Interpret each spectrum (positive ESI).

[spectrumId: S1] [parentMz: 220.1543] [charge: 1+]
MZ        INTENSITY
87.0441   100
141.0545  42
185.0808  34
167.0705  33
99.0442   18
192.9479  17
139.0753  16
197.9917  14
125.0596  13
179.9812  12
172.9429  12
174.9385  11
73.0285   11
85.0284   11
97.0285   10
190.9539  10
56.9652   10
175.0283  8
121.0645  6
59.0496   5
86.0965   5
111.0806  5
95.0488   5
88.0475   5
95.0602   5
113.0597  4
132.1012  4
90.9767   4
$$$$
Likely formula C10H18O4 ([M+NH4]+, ion C10H22NO4+). It comes off at 0.5 min.

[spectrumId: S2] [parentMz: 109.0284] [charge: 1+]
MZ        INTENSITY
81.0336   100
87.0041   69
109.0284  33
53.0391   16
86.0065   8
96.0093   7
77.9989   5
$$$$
Ion formula C6H5O2+; adduct and structure open. Confidence 0.96. It comes off at 0.5 min.
Candidates, with the chance of each: 5-Hydroxymethyl-2-furancarboxaldehyde, O=Cc1ccc(CO)o1 as [M+H-H2O]+ 30% | 1,4-benzoquinone, O=C1C=CC(=O)C=C1 as [M+H]+ 10% | 1,2-Benzoquinone, O=C1C=CC=CC1=O as [M+H]+ 6% | something else 54%
Peaks: 109.0284: C6H5O2+ (precursor) | 81.0336: C5H5O+ | 53.0391: C4H5+

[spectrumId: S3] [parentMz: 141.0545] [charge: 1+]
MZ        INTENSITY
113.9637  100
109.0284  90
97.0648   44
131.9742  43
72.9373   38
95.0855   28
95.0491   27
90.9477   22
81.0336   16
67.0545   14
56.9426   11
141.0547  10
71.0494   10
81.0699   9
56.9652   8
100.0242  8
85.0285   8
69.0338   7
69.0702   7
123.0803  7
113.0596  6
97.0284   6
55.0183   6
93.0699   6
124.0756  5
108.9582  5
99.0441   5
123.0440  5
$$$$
Ion formula C7H9O3+; adduct and structure open. Much of the strong signal is not assigned to this ion. It comes off at 0.5 min.

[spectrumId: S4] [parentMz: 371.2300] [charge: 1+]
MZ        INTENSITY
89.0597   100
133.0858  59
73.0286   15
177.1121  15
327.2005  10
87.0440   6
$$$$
Likely Octaethylene glycol, OCCOCCOCCOCCOCCOCCOCCOCCO or a close isomer (C16H34O9, [M+H]+). Confidence 0.77. It comes off at 0.5 min.
Candidates for C16H34O9 [M+H]+, with the chance of each: Octaethylene glycol, OCCOCCOCCOCCOCCOCCOCCOCCO 46% | something else 54%
Peaks: 327.2005: C14H31O8+ | 177.1121: C8H17O4+ | 133.0858: C6H13O3+ | 89.0597: C4H9O2+ | 87.0440: C4H7O2+ | 73.0286: C3H5O2+

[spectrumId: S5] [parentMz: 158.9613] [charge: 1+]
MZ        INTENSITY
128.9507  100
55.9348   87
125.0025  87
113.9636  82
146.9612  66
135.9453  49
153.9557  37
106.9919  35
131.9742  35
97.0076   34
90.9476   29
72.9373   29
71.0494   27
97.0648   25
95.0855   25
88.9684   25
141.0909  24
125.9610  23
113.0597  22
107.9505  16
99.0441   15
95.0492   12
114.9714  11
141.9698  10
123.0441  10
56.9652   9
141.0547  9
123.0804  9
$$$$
Reads as inorganic or metal-containing ion. Confidence 0.80. It comes off at 0.5 min.

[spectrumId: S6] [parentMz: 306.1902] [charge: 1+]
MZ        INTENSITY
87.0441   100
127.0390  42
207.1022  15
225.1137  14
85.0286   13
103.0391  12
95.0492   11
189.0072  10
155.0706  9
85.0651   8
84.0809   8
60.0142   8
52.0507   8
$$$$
Likely formula C14H24O6 ([M+NH4]+, ion C14H28NO6+). Confidence 0.72. It comes off at 0.5 min.
Peaks: 207.1022: C12H15O3+ | 155.0706: C8H11O3+ | 127.0390: C6H7O3+ | 103.0391: C4H7O3+ | 95.0492: C6H7O+ | 87.0441: C4H7O2+ | 85.0651: C5H9O+ | 85.0286: C4H5O2+

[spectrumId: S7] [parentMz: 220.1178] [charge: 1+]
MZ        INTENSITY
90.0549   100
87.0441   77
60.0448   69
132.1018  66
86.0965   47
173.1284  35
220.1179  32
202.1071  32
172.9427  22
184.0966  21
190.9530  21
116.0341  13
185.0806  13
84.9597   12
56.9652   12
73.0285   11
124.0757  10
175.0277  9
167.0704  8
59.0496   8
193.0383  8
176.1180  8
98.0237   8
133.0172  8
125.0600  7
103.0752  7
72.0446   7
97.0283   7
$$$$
Likely pantothenic acid, CC(C)(CO)C(O)C(=O)NCCC(=O)O or a close isomer (C9H17NO5, [M+H]+). Confidence 0.73. It comes off at 0.6 min.
Candidates for C9H17NO5 [M+H]+, with the chance of each: pantothenic acid, CC(C)(CO)C(O)C(=O)NCCC(=O)O 47% | CC(C)(CO)C(O)C(=O)OCCC(N)=O 6% | something else 47%
Peaks: 220.1179: C9H18NO5+ (precursor) | 202.1071: C9H16NO4+ | 185.0806: C9H13O4+ | 184.0966: C9H14NO3+ | 167.0704: C9H11O3+ | 132.1018: C6H14NO2+ | 125.0600: C7H9O2+ | 124.0757: C7H10NO+ | 116.0341: C4H6NO3+ | 103.0752: C5H11O2+ | 98.0237: C4H4NO2+ | 97.0283: C5H5O2+ | 90.0549: C3H8NO2+ | 87.0441: C4H7O2+ | 86.0965: C5H12N+ | 73.0285: C3H5O2+ | 72.0446: C3H6NO+ | 60.0448: C2H6NO+ | 59.0496: C3H7O+

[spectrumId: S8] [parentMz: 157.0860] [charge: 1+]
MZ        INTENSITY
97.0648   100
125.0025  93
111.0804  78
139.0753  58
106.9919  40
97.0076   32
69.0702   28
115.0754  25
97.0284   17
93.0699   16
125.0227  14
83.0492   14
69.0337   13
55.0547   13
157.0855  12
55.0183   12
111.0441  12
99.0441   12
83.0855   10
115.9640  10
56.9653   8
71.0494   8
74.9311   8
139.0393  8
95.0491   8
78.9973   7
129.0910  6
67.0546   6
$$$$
Likely formula C8H12O3 ([M+H]+, ion C8H13O3+). Confidence 0.75. It comes off at 0.5 min.
Candidates for C8H12O3 [M+H]+, with the chance of each: 6-(2-oxopropyl)oxan-2-one, CC(=O)CC1CCCC(=O)O1 7% | 5-butanoyloxolan-2-one, CCCC(=O)C1CCC(=O)O1 5% | 3-(3-oxobutyl)oxolan-2-one, CC(=O)CCC1CCOC1=O 3% | something else 85%
Peaks: 157.0855: C8H13O3+ (precursor) | 139.0753: C8H11O2+ | 129.0910: C7H13O2+ | 115.0754: C6H11O2+ | 111.0804: C7H11O+ | 111.0441: C6H7O2+ | 99.0441: C5H7O2+ | 97.0648: C6H9O+ | 97.0284: C5H5O2+ | 95.0491: C6H7O+ | 93.0699: C7H9+ | 83.0855: C6H11+ | 83.0492: C5H7O+ | 71.0494: C4H7O+ | 69.0702: C5H9+ | 69.0337: C4H5O+ | 67.0546: C5H7+ | 55.0547: C4H7+ | 55.0183: C3H3O+

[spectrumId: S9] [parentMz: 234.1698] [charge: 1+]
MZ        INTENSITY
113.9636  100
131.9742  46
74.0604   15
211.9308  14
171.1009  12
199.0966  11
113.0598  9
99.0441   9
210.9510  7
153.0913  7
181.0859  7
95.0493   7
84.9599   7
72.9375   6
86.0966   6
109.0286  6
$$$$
Ion formula C11H24NO4+; adduct and structure open. A better scan would help confirm this. Much of the strong signal is not assigned to this ion. It comes off at 0.5 min.

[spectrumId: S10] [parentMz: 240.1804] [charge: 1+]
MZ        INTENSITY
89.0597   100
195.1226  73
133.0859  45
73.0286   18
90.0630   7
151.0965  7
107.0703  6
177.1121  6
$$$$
[M+NH4]+ of C10H22O5; best candidate, uncertain: 3,6,9,12-Tetraoxatetradecan-1-ol, CCOCCOCCOCCOCCO. Likely class: Organooxygen compounds. Confidence 0.54. It comes off at 0.5 min.
Candidates for C10H22O5 [M+NH4]+, with the chance of each: 3,6,9,12-Tetraoxatetradecan-1-ol, CCOCCOCCOCCOCCO 54% | something else 46%
Peaks: 195.1226: C8H19O5+ | 177.1121: C8H17O4+ | 151.0965: C6H15O4+ | 107.0703: C4H11O3+ | 89.0597: C4H9O2+ | 73.0286: C3H5O2+

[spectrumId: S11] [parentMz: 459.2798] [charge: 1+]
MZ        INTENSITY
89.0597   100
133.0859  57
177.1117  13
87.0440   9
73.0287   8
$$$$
[M+H]+ of C20H42O11; best candidate, uncertain: decaethylene glycol, OCCOCCOCCOCCOCCOCCOCCOCCOCCOCCO. Likely class: Organooxygen compounds. Confidence 0.67. It comes off at 0.6 min.
Candidates for C20H42O11 [M+H]+, with the chance of each: decaethylene glycol, OCCOCCOCCOCCOCCOCCOCCOCCOCCOCCO 67% | something else 33%
Peaks: 177.1117: C8H17O4+ | 133.0859: C6H13O3+ | 89.0597: C4H9O2+ | 87.0440: C4H7O2+ | 73.0287: C3H5O2+

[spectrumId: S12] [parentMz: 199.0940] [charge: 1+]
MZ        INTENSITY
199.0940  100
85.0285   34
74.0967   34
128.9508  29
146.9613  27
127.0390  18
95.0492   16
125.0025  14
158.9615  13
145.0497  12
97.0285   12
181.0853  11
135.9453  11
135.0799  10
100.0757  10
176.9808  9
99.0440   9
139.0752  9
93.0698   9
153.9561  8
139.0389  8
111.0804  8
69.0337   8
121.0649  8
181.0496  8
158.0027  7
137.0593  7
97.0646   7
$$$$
No annotation. It comes off at 0.5 min.

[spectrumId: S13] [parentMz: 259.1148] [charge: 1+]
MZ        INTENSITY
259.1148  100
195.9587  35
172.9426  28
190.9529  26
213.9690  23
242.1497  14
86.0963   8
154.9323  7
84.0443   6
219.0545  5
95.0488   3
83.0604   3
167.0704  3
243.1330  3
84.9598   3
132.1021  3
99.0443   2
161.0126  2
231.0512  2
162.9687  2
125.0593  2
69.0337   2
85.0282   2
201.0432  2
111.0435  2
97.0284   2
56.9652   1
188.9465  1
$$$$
By mass alone: 86.0963 C5H12N+, 84.0443 C4H6NO+, 83.0604 C4H7N2+, 69.0337 C4H5O+. Commonly read as 86.0963 (leucine or isoleucine immonium), 84.0443 (glutamate or glutamine fragment), though other structures fit. It comes off at 0.6 min.

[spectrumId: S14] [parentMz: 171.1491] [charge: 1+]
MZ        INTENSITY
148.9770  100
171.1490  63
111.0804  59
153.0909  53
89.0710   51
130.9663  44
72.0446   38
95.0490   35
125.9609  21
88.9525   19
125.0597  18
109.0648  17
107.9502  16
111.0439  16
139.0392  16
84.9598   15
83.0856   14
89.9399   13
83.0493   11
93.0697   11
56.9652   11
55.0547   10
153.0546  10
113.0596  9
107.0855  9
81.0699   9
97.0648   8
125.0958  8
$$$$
Ion formula C9H19N2O+; adduct and structure open. A better scan would help confirm this. Much of the strong signal is not assigned to this ion. It comes off at 0.6 min.

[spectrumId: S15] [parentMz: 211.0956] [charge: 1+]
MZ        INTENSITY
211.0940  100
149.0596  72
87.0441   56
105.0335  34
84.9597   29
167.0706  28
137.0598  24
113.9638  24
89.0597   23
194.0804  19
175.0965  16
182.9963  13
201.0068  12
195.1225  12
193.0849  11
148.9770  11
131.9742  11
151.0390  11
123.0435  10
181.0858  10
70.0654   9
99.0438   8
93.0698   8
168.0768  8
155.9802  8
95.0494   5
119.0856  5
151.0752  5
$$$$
Losses from the precursor: H2O to 193.0849, CH2O to 181.0858. By mass alone: 119.0856 C9H11+, 95.0494 C6H7O+, 93.0698 C7H9+, 89.0597 C4H9O2+, 87.0441 C4H7O2+, 70.0654 C4H8N+. Commonly read as 89.0597 (polyethylene glycol unit), though other structures fit. It comes off at 0.5 min.

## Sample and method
Source given for the study: environmental samples
Acquired on: Q Exactive
Preparation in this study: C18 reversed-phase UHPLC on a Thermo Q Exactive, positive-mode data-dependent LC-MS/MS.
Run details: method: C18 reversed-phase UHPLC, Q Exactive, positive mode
Project: EMP 500 Metabolomics
